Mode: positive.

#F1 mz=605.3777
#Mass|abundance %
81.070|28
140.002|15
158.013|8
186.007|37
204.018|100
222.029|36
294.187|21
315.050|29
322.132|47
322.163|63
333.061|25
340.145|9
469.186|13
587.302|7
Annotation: Low-mass fragments fit 81.070 C6H9+. Formula: undetermined. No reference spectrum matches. It comes off at 5.4 min.

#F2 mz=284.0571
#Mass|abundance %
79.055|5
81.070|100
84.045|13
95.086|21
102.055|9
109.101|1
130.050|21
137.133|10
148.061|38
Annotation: Low-mass fragments fit 102.055 C4H8NO2+, 95.086 C7H11+, 84.045 C4H6NO+, 81.070 C6H9+, 79.055 C6H7+. Formula: undetermined. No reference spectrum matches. It comes off at 5.5 min.

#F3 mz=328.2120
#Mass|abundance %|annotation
81.070|19|C6H9+
84.045|20|C4H6NO+
93.070|19|C7H9+
107.086|86|C8H11+
121.101|36|C9H13+
130.050|23|
148.061|42|C5H10NO4+ (C12H20O lost)
160.061|20|C6H10NO4+ (C11H20O lost)
163.148|20|C12H19+ (C5H11NO5 lost)
174.014|41|
174.998|60|
192.025|100|
310.139|79|
310.198|19|
Annotation: Ion formula probably C17H30NO5+. Estimated probability 0.81. It comes off at 5.7 min.

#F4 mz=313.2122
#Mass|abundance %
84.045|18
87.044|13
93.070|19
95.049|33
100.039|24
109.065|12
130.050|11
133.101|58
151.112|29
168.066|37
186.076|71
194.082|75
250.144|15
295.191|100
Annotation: Low-mass fragments fit 168.066 C8H10NO3+, 151.112 C10H15O+, 133.101 C10H13+, 109.065 C7H9O+, 100.039 C4H6NO2+, 95.049 C6H7O+, 93.070 C7H9+, 87.044 C4H7O2+, 84.045 C4H6NO+. Often a marker: 84.045 (glutamate or glutamine fragment); isomers are possible. Formula: undetermined. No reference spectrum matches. It comes off at 5.4 min.

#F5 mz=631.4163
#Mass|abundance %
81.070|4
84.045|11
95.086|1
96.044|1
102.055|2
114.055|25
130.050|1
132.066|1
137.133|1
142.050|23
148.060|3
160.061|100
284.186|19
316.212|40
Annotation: Low-mass fragments fit 160.061 C6H10NO4+, 114.055 C5H8NO2+, 84.045 C4H6NO+. Formula: undetermined. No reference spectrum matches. It comes off at 5.5 min.

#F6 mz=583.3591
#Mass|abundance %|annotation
81.070|93|C6H9+
84.045|38|C4H6NO+
93.070|27|C7H9+
95.086|29|C7H11+
102.055|24|C4H8NO2+
107.086|28|C8H11+
130.050|90|
135.117|76|C10H15+
142.050|21|
148.061|100|C5H10NO4+
153.128|59|C10H17O+
282.170|44|C15H24NO4+
300.181|14|C15H26NO5+
565.349|19|C30H49N2O8+ (H2O lost)
Annotation: Ion C30H51N2O9+, likely [M+H]+ of C30H50N2O9; structure open. Estimated probability 0.89. It comes off at 5.7 min.

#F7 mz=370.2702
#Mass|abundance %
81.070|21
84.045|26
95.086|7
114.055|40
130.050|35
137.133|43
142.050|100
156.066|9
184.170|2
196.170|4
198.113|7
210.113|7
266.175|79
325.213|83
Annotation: Precursor loses C2H7N to 325.213. Low-mass fragments fit 156.066 C7H10NO3+, 137.133 C10H17+, 114.055 C5H8NO2+, 95.086 C7H11+, 84.045 C4H6NO+, 81.070 C6H9+. Often a marker: 84.045 (glutamate or glutamine fragment); isomers are possible. Formula: undetermined. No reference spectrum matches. It comes off at 5.7 min.

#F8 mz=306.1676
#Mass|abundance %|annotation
79.054|1|
81.070|16|C6H9+
95.086|4|C7H11+
138.053|2|
152.032|55|C5H7NNaO3+ (C10H18O lost)
153.016|2|
164.032|41|C6H7NNaO3+ (C9H18O lost)
170.043|33|C5H9NNaO4+ (C10H16 lost)
182.029|1|
182.043|6|C6H9NNaO4+ (C9H16 lost)
260.163|2|
288.157|100|C15H23NNaO3+ (H2O lost)
306.168|74|C15H25NNaO4+ (precursor)
Annotation: [M+Na]+ of C15H25NO4, probably N-geranyl-L-glutamic acid, CC(C)=CCCC(C)=CCNC(CCC(=O)O)C(=O)O. Class: Carboxylic acids and derivatives. Estimated probability 0.78. It comes off at 5.6 min.
Ranked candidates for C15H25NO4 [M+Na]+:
N-geranyl-L-glutamic acid, CC(C)=CCCC(C)=CCNC(CCC(=O)O)C(=O)O: 0.78
CCCCCC=CC=CCNC(CCC(=O)O)C(=O)O: 0.16
other: 0.06

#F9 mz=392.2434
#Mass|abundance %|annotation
80.948|3|
81.070|4|
91.054|4|
93.070|57|C7H9+
107.086|3|
111.081|40|C7H11O+
135.117|15|C10H15+
149.024|100|C8H5O3+
150.027|49|
159.117|6|C12H15+
167.034|7|C8H7O4+
168.038|4|
177.128|15|C12H17O+
245.190|7|C17H25O+ (C5H9NO4 lost)
Annotation: Ion formula probably C22H34NO5+. Estimated probability 0.76. It comes off at 5.8 min.

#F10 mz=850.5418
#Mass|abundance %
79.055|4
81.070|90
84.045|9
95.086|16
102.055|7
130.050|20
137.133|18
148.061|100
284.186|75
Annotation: Low-mass fragments fit 148.061 C5H10NO4+, 137.133 C10H17+, 102.055 C4H8NO2+, 95.086 C7H11+, 84.045 C4H6NO+, 81.070 C6H9+. Formula: undetermined. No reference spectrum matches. It comes off at 5.5 min.

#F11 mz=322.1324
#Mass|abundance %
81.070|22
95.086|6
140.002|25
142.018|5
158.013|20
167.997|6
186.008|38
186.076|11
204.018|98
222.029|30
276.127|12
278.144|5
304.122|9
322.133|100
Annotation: Precursor loses CH2O2 to 276.127. Low-mass fragments fit 95.086 C7H11+, 81.070 C6H9+. Formula: undetermined. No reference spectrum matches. It comes off at 5.6 min.

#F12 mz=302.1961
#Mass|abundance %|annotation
81.070|8|C6H9+
86.024|8|C3H4NO2+
88.039|4|
95.086|3|
100.039|16|C4H6NO2+
118.050|7|C4H8NO3+ (C11H20O2 lost)
128.034|46|C5H6NO3+ (C10H22O2 lost)
134.045|3|
137.133|1|
146.045|100|C5H8NO4+ (C10H20O lost)
270.170|5|C14H24NO4+ (CH4O lost)
302.197|2|C15H28NO5+ (precursor)
Annotation: Ion C15H28NO5+, likely [M+H]+ of C15H27NO5; structure open. Class: Carboxylic acids and derivatives. Estimated probability 0.80. It comes off at 5.6 min.

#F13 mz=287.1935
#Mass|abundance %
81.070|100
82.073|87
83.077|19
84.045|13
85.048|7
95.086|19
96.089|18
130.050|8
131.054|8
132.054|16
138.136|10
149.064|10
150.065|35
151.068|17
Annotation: Low-mass fragments fit 84.045 C4H6NO+, 81.070 C6H9+. Formula: undetermined. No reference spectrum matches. It comes off at 5.4 min.

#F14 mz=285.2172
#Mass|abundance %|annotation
81.070|100|C6H9+
82.073|63|
84.045|18|C4H6NO+
95.086|18|C7H11+ (C8H18N2O3 lost)
96.089|15|
102.055|11|C4H8NO2+ (C11H21NO lost)
130.050|28|
131.053|10|
137.133|6|C10H17+ (C5H12N2O3 lost)
138.136|13|
142.050|7|
148.061|44|
149.064|21|
285.218|9|C15H29N2O3+ (precursor)
Annotation: Ion formula probably C15H29N2O3+. Estimated probability 0.62. It comes off at 5.8 min.

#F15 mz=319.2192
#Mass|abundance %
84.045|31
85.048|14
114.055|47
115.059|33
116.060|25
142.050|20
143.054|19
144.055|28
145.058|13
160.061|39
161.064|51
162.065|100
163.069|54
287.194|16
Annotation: Precursor loses CH4O to 287.194. Low-mass fragments fit 114.055 C5H8NO2+, 84.045 C4H6NO+. Often a marker: 84.045 (glutamate or glutamine fragment); isomers are possible. Formula: undetermined. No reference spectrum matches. It comes off at 5.5 min.

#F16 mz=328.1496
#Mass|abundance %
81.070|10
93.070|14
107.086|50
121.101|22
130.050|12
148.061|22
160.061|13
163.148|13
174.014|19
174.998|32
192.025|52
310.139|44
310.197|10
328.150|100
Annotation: Precursor loses H2O to 310.139. Low-mass fragments fit 160.061 C6H10NO4+, 148.061 C5H10NO4+, 121.101 C9H13+, 107.086 C8H11+, 93.070 C7H9+, 81.070 C6H9+. Formula: undetermined. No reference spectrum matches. It comes off at 5.6 min.

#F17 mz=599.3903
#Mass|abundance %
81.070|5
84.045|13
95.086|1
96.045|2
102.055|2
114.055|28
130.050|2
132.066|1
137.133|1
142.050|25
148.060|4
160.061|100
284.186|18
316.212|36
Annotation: Low-mass fragments fit 160.061 C6H10NO4+, 114.055 C5H8NO2+, 84.045 C4H6NO+. Formula: undetermined. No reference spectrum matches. It comes off at 5.5 min.

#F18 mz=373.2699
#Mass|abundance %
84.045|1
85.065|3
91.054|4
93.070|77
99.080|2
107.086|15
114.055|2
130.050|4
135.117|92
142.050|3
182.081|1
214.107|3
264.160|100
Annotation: Low-mass fragments fit 135.117 C10H15+, 107.086 C8H11+, 93.070 C7H9+. Formula: undetermined. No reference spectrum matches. It comes off at 5.8 min.

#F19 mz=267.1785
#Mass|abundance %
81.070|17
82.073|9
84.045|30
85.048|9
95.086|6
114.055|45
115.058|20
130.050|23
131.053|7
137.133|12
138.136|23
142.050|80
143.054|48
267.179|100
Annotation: Ion C15H24NO3+, likely [M+H]+ of C15H23NO3; structure open. The selected precursor is its M+1 isotope peak. Estimated probability 0.80. It comes off at 5.8 min.

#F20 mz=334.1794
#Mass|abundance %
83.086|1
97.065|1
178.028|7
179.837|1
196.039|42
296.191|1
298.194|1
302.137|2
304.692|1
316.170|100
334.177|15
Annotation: Precursor loses H2O to 316.170. Candidate ion formulas, none certain: C22H24NO2+, score 0.73; C14H28N3O4S+, score 0.27. Top candidate: [M+H]+ of C22H23NO2. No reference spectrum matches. It comes off at 5.4 min.

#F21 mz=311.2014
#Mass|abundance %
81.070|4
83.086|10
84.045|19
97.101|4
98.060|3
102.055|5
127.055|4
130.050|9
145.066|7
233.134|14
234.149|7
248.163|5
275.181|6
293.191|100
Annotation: Precursor loses H2O to 293.191. Low-mass fragments fit 84.045 C4H6NO+, 83.086 C6H11+. Often a marker: 84.045 (glutamate or glutamine fragment); isomers are possible. Formula: undetermined. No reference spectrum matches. It comes off at 5.4 min.

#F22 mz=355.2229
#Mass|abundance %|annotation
81.070|17|C6H9+
90.055|17|C3H8NO2+
130.050|6|
131.086|13|C10H11+
142.050|6|
143.107|7|C8H15O2+
149.096|100|C10H13O+
156.066|5|C7H10NO3+ (C11H21NO2 lost)
202.071|6|C8H12NO5+ (C10H19N lost)
219.098|16|C8H15N2O5+ (C10H16 lost)
222.076|7|
232.133|6|
260.128|10|C15H18NO3+ (C3H13NO2 lost)
278.139|18|C15H20NO4+ (C3H11NO lost)
Annotation: Ion formula probably C18H31N2O5+. Estimated probability 0.81. It comes off at 5.6 min.

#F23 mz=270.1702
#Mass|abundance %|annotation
81.070|100|C6H9+ (C8H15NO4 lost)
88.039|12|C3H6NO2+ (C11H18O2 lost)
93.070|22|C7H9+ (C7H15NO4 lost)
95.086|25|C7H11+ (C7H13NO4 lost)
107.086|35|C8H11+ (C6H13NO4 lost)
116.035|8|C4H6NO3+ (C10H18O lost)
128.034|19|C5H6NO3+ (C9H18O lost)
134.045|32|C4H8NO4+ from *NC(CC(=O)O)C(=O)O
135.117|31|C10H15+ (C4H9NO4 lost)
137.132|13|C10H17+ from *CC=C(C)CCC=C(C)C
146.045|27|C5H8NO4+ from *CNC(CC(=O)O)C(=O)O
152.143|35|C10H18N+ from *NCC=C(C)CCC=C(C)C
238.181|10|
270.170|13|C14H24NO4+ (precursor)
Annotation: [M+H]+ of C14H23NO4, probably CC(C)=CCCC(C)=CCNC(CC(=O)O)C(=O)O. Estimated probability 0.75. It comes off at 5.6 min.
Ranked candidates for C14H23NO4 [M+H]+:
CC(C)=CCCC(C)=CCNC(CC(=O)O)C(=O)O: 0.75
CCCCCC=CC=CCNC(CC(=O)O)C(=O)O: 0.07
CC(C)=CCCC(C)=CCNC(=O)C(O)CC(=O)O: 0.06
other: 0.12

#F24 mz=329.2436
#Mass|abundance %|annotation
81.070|15|C6H9+
84.045|25|C4H6NO+
95.086|5|C7H11+
114.055|39|C5H8NO2+
130.050|30|
137.133|23|C10H17+ (C7H16N2O4 lost)
142.050|100|
156.066|7|C7H10NO3+ (C10H23NO lost)
198.113|6|C10H16NO3+ (C7H17NO lost)
210.113|6|
266.175|89|C15H24NO3+ (C2H9NO lost)
275.180|5|
293.191|28|
311.201|3|
Annotation: Ion C17H33N2O4+, likely [M+NH4]+ of C17H29NO4; structure open. Class: Carboxylic acids and derivatives. Estimated probability 0.83. It comes off at 5.3 min.

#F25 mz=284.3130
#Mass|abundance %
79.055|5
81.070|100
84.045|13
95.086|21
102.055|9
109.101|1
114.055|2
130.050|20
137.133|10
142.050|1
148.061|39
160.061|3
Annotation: Low-mass fragments fit 84.045 C4H6NO+, 81.070 C6H9+. Formula: undetermined. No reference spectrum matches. It comes off at 5.6 min.

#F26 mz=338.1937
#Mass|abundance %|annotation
81.070|2|
108.042|1|
109.026|2|
138.053|15|C5H9NNaO2+
152.032|13|C5H7NNaO3+ (C11H22O2 lost)
155.974|1|
164.032|25|C6H7NNaO3+ (C10H22O2 lost)
170.043|6|C5H9NNaO4+ (C11H20O lost)
182.043|46|C6H9NNaO4+ (C10H20O lost)
260.162|1|
288.157|80|
306.168|16|C15H25NNaO4+ (CH4O lost)
320.184|26|C16H27NNaO4+ (H2O lost)
338.194|100|C16H29NNaO5+ (precursor)
Annotation: Ion C16H29NNaO5+, likely [M+Na]+ of C16H29NO5; structure open. Class: Carboxylic acids and derivatives. This ion alone may not settle the call. Estimated probability 0.89. It comes off at 5.5 min.

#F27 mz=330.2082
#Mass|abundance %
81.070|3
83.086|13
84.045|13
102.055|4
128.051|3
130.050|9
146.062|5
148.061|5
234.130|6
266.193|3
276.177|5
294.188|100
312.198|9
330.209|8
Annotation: Precursor loses 2 H2O to 294.188. Low-mass fragments fit 84.045 C4H6NO+, 83.086 C6H11+. Formula: undetermined. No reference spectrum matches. It comes off at 5.4 min.

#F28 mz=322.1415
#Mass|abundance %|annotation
81.070|24|C6H9+
95.086|5|C7H11+
140.002|27|C8H5K+•
142.018|4|
158.013|25|C8H7KO+•
167.997|6|
176.024|3|
186.008|36|
204.018|100|C9H9KO3+•
222.029|33|C9H11KO4+•
227.035|3|
276.126|4|
278.143|4|
304.126|4|
Annotation: [M+K]+ of C15H25NO4; best candidate, uncertain: N-geranyl-L-glutamic acid, CC(C)=CCCC(C)=CCNC(CCC(=O)O)C(=O)O. Class: Carboxylic acids and derivatives. This ion alone may not settle the call. Estimated probability 0.54. It comes off at 5.4 min.

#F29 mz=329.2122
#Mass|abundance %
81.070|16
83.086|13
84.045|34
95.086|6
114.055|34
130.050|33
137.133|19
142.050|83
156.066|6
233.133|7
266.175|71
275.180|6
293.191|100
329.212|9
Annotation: Precursor loses 2 H2O to 293.191. Low-mass fragments fit 137.133 C10H17+, 114.055 C5H8NO2+, 95.086 C7H11+, 84.045 C4H6NO+, 83.086 C6H11+, 81.070 C6H9+. Often a marker: 84.045 (glutamate or glutamine fragment); isomers are possible. Formula: undetermined. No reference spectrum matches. It comes off at 5.3 min.

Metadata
Acquired on: Q Exactive
Run type: standard
Material: L-NGG
Method: Q Exactive LC-MS
Study: 220420 PlumesBlooms EnvMetabOrbi
